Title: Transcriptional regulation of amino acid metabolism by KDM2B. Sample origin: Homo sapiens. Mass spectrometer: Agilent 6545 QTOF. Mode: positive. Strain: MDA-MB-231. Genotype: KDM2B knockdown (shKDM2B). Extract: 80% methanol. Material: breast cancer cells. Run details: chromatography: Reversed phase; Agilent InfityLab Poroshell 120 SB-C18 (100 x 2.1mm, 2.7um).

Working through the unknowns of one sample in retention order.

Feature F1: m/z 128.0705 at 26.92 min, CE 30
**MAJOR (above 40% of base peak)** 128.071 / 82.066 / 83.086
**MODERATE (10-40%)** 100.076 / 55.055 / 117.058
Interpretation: Ion C6H10NO2+, likely [M+H]+ of C6H9NO2; structure open. (p = 0.84).
Assigned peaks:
- 128.071 C6H10NO2+ (precursor)
- 100.076 C5H10NO+ (CO lost)
- 82.066 C5H8N+ (CH2O2 lost)
- 55.055 C4H7+ (C2H3NO2 lost)

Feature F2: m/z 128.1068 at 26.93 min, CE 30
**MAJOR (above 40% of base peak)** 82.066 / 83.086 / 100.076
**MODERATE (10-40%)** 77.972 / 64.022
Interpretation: Ion C7H14NO+, likely [M+H]+ of C7H13NO; structure open. (p = 0.82).
Possible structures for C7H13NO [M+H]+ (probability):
- N-Cyclohexylformamide, O=CNC1CCCCC1 0.30
- Cyclohexanecarboxamide, NC(=O)C1CCCCC1 0.09
- not listed 0.61
Assigned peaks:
- 100.076 C5H10NO+ (C2H4 lost)
- 83.086 C6H11+ (CH3NO lost)
- 82.066 C5H8N+ (C2H6O lost)

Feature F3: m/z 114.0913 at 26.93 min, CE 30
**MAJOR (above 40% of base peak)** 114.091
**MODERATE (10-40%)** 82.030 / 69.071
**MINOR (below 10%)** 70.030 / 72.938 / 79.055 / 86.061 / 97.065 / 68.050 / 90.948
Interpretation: Ion formula C6H12NO+; adduct and structure open. (p = 1.00).
Assigned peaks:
- 114.091 C6H12NO+ (precursor)
- 97.065 C6H9O+ (NH3 lost)
- 86.061 C4H8NO+ (C2H4 lost)
- 79.055 C6H7+ (H2O + NH3 lost)
- 70.030 C3H4NO+ (C3H8 lost)
- 69.071 C5H9+ (CH3NO lost)
- 68.050 C4H6N+ (C2H6O lost)

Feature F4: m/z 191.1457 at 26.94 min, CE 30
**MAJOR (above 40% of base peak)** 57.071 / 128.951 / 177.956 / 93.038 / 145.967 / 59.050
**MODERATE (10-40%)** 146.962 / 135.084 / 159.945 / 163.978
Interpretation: Mass differences fit C4H8 to 135.084. No formula scored well. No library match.

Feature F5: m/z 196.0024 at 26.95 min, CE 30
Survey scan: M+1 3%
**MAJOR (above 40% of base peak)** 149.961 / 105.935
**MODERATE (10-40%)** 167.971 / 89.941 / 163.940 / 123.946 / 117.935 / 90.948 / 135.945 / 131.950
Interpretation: Reads as inorganic or metal-containing ion. (p = 0.80)

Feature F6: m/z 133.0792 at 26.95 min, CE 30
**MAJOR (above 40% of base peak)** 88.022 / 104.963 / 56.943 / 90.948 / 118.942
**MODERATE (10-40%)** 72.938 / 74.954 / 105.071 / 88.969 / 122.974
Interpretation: Ion formula probably C5H13N2S+. Some main peaks are unassigned, so the spectrum may be mixed. The spectrum may be mixed.

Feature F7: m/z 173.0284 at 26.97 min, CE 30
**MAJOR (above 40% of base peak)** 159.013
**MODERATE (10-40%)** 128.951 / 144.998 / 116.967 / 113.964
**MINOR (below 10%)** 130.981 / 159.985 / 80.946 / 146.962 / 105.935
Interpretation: Reads as inorganic or metal-containing ion. (p = 0.80)

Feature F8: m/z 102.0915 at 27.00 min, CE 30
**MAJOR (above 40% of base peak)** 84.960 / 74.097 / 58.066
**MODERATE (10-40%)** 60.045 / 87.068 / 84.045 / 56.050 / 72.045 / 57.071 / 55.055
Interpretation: Ion formula probably C5H12NO+. (p = 0.84).
Assigned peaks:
- 74.097 C4H12N+ (CO lost)
- 72.045 C3H6NO+ (C2H6 lost)
- 60.045 C2H6NO+ (C3H6 lost)
- 58.066 C3H8N+ (C2H4O lost)
- 57.071 C4H9+ (CH3NO lost)
- 56.050 C3H6N+ (C2H6O lost)
- 55.055 C4H7+ (CH5NO lost)

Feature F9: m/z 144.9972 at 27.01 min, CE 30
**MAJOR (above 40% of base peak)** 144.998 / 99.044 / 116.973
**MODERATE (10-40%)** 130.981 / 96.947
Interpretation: Reads as inorganic or metal-containing ion. (p = 0.80)

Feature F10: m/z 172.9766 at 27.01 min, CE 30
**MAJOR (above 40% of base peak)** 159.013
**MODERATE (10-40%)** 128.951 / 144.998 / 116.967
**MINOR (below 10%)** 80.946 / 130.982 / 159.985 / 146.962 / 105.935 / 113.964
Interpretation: Reads as inorganic or metal-containing ion. (p = 0.80)

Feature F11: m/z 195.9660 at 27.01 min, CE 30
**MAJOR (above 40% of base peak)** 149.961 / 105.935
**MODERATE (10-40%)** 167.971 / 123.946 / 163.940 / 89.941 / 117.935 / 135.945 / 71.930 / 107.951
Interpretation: Reads as inorganic or metal-containing ion. (p = 0.80)

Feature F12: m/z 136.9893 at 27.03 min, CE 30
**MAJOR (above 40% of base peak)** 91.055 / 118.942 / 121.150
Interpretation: Reads as inorganic or metal-containing ion. A better scan would help confirm this. (p = 0.78)

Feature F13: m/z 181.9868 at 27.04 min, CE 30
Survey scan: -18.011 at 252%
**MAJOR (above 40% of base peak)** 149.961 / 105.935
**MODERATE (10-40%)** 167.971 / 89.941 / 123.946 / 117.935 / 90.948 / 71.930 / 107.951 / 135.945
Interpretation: Reads as inorganic or metal-containing ion. (p = 0.80)

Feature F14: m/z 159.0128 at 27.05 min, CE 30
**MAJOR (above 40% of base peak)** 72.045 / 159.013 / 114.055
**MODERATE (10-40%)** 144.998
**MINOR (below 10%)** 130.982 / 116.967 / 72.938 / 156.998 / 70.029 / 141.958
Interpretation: Reads as inorganic or metal-containing ion. A better scan would help confirm this. (p = 0.78)

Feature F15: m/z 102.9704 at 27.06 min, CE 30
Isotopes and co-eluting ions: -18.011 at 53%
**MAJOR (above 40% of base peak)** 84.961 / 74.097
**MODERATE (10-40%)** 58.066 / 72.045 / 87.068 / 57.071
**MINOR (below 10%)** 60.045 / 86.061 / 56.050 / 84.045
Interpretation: Mass differences fit H2O to 84.961. No formula scored well. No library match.
